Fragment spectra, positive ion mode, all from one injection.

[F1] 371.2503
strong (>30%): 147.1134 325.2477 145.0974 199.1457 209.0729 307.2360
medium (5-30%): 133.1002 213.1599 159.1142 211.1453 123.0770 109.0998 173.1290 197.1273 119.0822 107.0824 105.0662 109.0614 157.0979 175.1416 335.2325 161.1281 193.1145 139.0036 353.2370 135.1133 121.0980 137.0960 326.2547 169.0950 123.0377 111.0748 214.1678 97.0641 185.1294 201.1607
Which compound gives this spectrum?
Losses from the precursor: H2O to 353.2370, CH2O2 + H2O to 307.2360. Formula candidates: C19H35N2O5+ (91% of fragment height). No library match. Eluted at 372 s.

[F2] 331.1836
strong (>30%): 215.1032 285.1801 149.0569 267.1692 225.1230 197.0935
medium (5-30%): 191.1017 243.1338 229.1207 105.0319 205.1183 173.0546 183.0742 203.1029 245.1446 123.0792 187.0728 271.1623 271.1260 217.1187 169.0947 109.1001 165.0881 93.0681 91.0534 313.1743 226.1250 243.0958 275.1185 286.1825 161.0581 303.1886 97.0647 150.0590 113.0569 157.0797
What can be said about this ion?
Losses from the precursor: CH2O2 to 285.1801, CH2O2 + H2O to 267.1692. Formula: undetermined. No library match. Eluted at 393 s.

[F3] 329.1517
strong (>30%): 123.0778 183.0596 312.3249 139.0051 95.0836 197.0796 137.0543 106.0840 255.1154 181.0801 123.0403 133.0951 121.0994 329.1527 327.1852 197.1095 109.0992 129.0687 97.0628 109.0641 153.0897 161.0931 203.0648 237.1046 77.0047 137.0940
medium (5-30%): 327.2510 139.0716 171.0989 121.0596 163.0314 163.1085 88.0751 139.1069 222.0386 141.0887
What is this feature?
Losses from the precursor: C5H8O4 to 197.1095. Low-mass fragments fit 88.0751 C4H10NO+. Formula: undetermined. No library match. Eluted at 427 s.

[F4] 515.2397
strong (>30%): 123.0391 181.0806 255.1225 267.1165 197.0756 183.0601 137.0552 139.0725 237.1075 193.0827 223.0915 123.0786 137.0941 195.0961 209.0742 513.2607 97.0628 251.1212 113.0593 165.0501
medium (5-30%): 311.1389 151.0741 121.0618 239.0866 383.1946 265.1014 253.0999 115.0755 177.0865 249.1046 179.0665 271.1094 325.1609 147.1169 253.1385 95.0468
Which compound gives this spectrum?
Losses from the precursor: C5H8O4 to 383.1946. Formula: undetermined. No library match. Eluted at 448 s.

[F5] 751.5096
strong (>30%): 751.5096 [C37H76NaO13+ (precursor)]
medium (5-30%): 197.0785 123.0398 209.0768
weak (<5%): 255.1178 237.1077 403.1828 [C15H31O12+] 137.0560 193.0831 267.1152 253.1041 97.0619 [C4H10NaO+] 271.1136 177.0875 113.0575 [C4H10NaO2+] 177.1088 239.1231 133.0838 353.1867 221.1144 223.0885 251.0853 749.3711 211.0932 111.0797 179.0663 181.0784 124.0804 269.1313 405.2962 251.1214 381.1854 415.1920 329.1498 431.1863 191.0635
Annotation?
Tentative composition C37H76NaO13+. This ion alone may not settle the call. Eluted at 458 s.

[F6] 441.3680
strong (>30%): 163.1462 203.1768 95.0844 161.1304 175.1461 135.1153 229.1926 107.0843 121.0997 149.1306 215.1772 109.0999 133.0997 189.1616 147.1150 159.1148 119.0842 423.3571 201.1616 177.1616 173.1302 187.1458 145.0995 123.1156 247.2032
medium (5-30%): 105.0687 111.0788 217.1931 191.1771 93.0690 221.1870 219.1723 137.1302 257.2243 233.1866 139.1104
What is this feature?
Tentative composition C30H49O2+. A better scan would help confirm this. Some main peaks are unassigned, so the spectrum may be mixed. Eluted at 464 s.

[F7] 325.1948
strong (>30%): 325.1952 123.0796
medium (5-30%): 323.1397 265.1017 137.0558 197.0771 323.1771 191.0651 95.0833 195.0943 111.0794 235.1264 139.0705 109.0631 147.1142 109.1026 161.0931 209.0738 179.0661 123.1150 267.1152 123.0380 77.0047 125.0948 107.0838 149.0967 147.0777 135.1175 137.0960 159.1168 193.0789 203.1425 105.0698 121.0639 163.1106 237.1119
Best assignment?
Low-mass fragments fit 135.1175 C10H15+, 109.1026 C8H13+. Formula: undetermined. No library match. Eluted at 468 s.

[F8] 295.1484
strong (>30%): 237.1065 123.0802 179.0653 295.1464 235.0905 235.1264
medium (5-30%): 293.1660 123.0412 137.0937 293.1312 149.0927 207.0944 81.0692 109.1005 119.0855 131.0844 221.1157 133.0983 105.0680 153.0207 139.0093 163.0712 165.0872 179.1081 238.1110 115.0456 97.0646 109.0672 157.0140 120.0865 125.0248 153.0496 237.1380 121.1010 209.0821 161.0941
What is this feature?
Losses from the precursor: C2H4O2 to 235.1264, C6H10O4 to 149.0927. Formula: undetermined. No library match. Eluted at 475 s.

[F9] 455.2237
strong (>30%): 123.0412 209.0786 267.1200 197.0773 123.0797 223.0925 [C10H16NaO4+] 137.0556 181.0846 325.1620 193.0835 [C9H14NaO3+]
medium (5-30%): 251.1255 109.1013 [C8H13+] 237.1094 455.2281 [C21H36NaO9+ (precursor)] 183.0617 [C7H12NaO4+] 113.0592 [C6H9O2+] 295.1504 [C14H24NaO5+] 221.1131 [C11H18NaO3+] 179.1039 [C9H16NaO2+] 235.1297 [C12H20NaO3+] 265.1060 [C12H18NaO5+] 207.1002 195.1014 153.0905 [C9H13O2+] 255.1193 137.0938 [C7H14NaO+] 453.2405 121.0625 [C6H10NaO+] 177.0877 [C9H14NaO2+] 453.2079 97.0645 [C6H9O+] 211.0924 [C9H16NaO4+] 239.0885 [C10H16NaO5+] 81.0693 [C6H9+] 224.0947 307.1499 [C15H24NaO5+]
What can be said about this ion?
Tentative composition C21H36NaO9+. A better scan would help confirm this. Eluted at 564 s.

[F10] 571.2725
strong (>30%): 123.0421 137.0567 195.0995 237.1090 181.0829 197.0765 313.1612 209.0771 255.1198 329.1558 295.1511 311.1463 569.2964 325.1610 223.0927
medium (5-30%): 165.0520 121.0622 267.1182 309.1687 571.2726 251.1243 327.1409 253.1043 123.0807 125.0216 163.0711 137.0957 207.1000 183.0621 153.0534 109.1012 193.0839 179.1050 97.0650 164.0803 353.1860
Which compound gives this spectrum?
Formula candidates: C26H44NaO12+ (96% of fragment height). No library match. Eluted at 569 s.

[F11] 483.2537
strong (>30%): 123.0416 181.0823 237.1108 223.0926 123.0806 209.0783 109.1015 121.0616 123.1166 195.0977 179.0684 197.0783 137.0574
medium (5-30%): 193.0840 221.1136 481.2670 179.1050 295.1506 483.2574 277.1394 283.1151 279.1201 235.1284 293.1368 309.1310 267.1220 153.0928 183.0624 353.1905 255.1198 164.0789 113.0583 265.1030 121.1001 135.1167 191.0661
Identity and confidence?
Low-mass fragments fit 109.1015 C8H13+. Formula candidates: C23H40NaO9+ (96% of fragment height). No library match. Eluted at 574 s.

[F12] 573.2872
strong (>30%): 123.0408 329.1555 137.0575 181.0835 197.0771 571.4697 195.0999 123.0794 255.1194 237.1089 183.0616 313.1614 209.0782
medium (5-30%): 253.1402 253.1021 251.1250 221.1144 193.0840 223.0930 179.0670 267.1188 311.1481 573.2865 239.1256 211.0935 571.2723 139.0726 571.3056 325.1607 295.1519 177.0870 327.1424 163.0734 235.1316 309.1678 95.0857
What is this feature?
Formula candidates: C26H46NaO12+ (95% of fragment height). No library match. Eluted at 612 s.

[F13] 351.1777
strong (>30%): 293.1344 [C14H22NaO5+] 351.1772 [C17H28NaO6+ (precursor)] 349.1927 123.0803 237.1103 235.0933 [C11H16NaO4+] 109.1008 [C8H13+]
medium (5-30%): 291.1562 [C15H24NaO4+] 123.0411 291.1169 163.0735 [C8H12NaO2+] 221.1131 [C11H18NaO3+] 179.0662 [C8H12NaO3+] 223.0948 149.1336 [C11H17+] 95.0866 [C7H11+] 349.2331 295.1524 139.0745 247.1313 123.1165 [C9H15+] 235.1266 209.0789 121.0627 [C6H10NaO+] 181.0849 203.1039 [C11H16NaO2+] 265.1398 [C13H22NaO4+] 137.1321 [C10H17+] 191.0651 263.1221 137.0951 177.0910 [C11H13O2+] 119.0876 223.1347 [C13H19O3+] 165.0877 [C8H14NaO2+] 163.1098 [C9H16NaO+]
Identity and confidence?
Ion C17H28NaO6+, likely [M+Na]+ of C17H28O6; structure open. A better scan would help confirm this. Eluted at 621 s.

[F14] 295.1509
strong (>30%): 237.1085 179.0681 [C8H12NaO3+] 123.0794 123.0424 295.1479 121.1018 [C9H13+] 109.1003
medium (5-30%): 107.0850 [C8H11+] 137.0935 [C7H14NaO+] 109.0654 [C7H9O+] 163.0728 [C8H12NaO2+] 159.1170 [C12H15+] 195.0998 139.0739 135.1152 121.0649 [C8H9O+] 133.1007 [C10H13+] 293.1347 93.0703 [C7H9+] 149.0948 [C8H14NaO+] 219.1385 [C14H19O2+] 145.0996 111.0804 [C7H11O+] 119.0832 293.1731 151.1103 235.0938 [C11H16NaO4+] 238.1123 207.0960 137.0582 235.1284 [C12H20NaO3+] 181.0867 185.1365 85.0294 [C4H5O2+] 237.1476 157.1020 [C12H13+]
What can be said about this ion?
Ion C14H24NaO5+, likely [M+Na]+ of C14H24O5; structure open. A better scan would help confirm this. Eluted at 634 s.

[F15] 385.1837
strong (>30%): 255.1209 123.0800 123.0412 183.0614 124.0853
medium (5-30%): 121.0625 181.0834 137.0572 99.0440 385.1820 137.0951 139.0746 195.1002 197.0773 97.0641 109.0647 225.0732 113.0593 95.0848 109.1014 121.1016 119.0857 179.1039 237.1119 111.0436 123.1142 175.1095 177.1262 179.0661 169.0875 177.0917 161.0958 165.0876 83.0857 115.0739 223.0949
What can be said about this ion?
Low-mass fragments fit 121.1016 C9H13+, 83.0857 C6H11+. Formula candidates: C17H30NaO8+ (100% of fragment height). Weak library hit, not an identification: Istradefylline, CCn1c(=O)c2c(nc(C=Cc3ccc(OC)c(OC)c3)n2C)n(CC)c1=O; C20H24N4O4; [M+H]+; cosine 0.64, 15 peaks. Eluted at 677 s.

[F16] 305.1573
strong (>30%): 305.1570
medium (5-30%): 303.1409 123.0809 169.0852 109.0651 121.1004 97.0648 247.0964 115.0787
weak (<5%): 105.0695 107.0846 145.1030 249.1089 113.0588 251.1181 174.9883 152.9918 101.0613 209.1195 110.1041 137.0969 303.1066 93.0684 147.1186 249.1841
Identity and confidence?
Low-mass fragments fit 101.0613 C5H9O2+. Formula candidates: C12H26NaO7+ (70% of fragment height). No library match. Eluted at 685 s.

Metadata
Organism: Homo sapiens
MS platform: maXis
Run details: method: C18 RP-UHPLC, positive ESI, Bruker maXis Impact HD; extract: 90% ethanol, resuspended in 50% methanol; material: feces (swab extract)
Dataset: feeding study
